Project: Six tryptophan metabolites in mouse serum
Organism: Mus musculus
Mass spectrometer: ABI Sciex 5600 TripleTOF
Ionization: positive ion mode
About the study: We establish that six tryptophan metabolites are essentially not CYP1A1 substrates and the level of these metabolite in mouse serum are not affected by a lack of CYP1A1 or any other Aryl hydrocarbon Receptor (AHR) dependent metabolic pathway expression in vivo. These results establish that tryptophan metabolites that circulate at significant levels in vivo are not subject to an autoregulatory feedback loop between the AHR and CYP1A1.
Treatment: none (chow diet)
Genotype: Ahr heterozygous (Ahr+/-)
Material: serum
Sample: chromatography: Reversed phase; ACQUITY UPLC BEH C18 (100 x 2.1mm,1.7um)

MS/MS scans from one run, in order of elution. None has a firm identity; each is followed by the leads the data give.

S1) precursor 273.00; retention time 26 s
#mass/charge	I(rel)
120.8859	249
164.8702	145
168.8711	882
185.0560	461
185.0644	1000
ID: Reads as inorganic or metal-containing ion. This scan alone may not settle the call.

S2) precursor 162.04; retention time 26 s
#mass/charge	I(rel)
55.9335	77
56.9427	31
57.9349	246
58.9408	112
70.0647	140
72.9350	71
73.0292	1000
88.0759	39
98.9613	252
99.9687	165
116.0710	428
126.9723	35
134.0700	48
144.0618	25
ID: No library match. Formula: undetermined.

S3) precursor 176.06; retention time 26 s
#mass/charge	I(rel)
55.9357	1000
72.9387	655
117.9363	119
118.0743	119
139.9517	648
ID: Reads as inorganic or metal-containing ion. The spectrum may be mixed.

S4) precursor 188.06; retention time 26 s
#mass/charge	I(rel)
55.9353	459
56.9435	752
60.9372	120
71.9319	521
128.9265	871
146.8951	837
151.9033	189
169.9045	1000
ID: Reads as inorganic or metal-containing ion. This scan alone may not settle the call.

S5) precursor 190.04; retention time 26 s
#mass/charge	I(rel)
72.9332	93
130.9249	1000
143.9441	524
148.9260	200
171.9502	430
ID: Reads as inorganic or metal-containing ion. This scan alone may not settle the call.

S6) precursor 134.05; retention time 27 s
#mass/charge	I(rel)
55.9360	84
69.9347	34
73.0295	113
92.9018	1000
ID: Reads as inorganic or metal-containing ion. This scan alone may not settle the call.

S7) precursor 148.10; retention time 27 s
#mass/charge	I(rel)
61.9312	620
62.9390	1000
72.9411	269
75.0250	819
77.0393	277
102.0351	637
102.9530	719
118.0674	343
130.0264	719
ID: Reads as inorganic or metal-containing ion. This scan alone may not settle the call.

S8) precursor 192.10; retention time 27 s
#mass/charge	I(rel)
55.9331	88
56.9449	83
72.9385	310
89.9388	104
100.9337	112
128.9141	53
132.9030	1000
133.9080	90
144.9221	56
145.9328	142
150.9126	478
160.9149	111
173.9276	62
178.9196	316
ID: Reads as inorganic or metal-containing ion.

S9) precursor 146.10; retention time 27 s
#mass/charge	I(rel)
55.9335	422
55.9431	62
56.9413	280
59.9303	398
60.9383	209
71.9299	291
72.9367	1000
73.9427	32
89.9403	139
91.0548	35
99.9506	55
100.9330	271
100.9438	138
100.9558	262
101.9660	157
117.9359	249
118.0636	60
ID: Reads as inorganic or metal-containing ion. The spectrum may be mixed.

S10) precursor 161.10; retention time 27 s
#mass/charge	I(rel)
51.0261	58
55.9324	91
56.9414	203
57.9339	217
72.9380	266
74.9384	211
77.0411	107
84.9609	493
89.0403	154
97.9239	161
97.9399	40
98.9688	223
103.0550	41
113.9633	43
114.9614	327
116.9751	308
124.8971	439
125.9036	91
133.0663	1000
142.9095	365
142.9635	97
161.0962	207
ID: Reads as inorganic or metal-containing ion. This scan alone may not settle the call.

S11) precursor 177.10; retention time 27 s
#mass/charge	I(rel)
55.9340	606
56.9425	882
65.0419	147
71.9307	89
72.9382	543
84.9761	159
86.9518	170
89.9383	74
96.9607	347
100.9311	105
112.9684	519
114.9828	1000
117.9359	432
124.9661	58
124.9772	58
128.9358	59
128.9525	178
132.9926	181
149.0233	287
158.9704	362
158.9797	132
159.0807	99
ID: Reads as inorganic or metal-containing ion.

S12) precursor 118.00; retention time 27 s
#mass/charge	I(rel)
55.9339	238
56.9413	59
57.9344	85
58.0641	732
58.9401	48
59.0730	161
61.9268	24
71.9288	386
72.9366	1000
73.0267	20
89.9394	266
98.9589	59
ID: Reads as inorganic or metal-containing ion.

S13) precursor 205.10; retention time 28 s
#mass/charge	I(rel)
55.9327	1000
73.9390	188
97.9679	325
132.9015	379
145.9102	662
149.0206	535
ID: Reads as inorganic or metal-containing ion. This scan alone may not settle the call.

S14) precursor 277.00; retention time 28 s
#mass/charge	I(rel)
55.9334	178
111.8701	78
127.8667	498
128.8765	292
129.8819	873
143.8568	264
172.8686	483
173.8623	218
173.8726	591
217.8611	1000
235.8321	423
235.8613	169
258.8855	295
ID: Reads as inorganic or metal-containing ion.

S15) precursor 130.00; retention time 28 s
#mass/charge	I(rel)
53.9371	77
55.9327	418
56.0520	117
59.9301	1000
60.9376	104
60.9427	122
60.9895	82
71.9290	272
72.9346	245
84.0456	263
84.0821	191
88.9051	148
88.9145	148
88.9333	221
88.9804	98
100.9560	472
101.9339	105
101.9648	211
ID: Reads as inorganic or metal-containing ion.

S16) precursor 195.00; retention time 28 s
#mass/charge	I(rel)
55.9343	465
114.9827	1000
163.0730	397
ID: Reads as inorganic or metal-containing ion. This scan alone may not settle the call.

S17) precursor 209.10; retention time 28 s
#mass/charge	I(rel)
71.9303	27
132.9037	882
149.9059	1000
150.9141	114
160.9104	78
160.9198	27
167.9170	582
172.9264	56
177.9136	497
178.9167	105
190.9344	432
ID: Reads as inorganic or metal-containing ion.

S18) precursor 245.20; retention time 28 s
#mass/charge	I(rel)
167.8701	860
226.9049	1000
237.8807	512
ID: Reads as inorganic or metal-containing ion. This scan alone may not settle the call.

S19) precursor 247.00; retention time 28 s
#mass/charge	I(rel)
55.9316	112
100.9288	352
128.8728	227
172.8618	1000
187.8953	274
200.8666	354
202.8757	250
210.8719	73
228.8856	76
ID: Reads as inorganic or metal-containing ion. This scan alone may not settle the call.

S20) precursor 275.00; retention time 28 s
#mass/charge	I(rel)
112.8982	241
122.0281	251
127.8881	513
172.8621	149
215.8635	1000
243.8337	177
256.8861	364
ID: Reads as inorganic or metal-containing ion.

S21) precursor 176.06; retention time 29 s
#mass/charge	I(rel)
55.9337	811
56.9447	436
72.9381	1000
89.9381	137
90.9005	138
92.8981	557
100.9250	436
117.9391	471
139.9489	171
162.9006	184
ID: Reads as inorganic or metal-containing ion.

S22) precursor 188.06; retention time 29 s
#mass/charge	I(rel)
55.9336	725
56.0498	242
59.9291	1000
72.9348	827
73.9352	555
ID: Reads as inorganic or metal-containing ion. This scan alone may not settle the call.
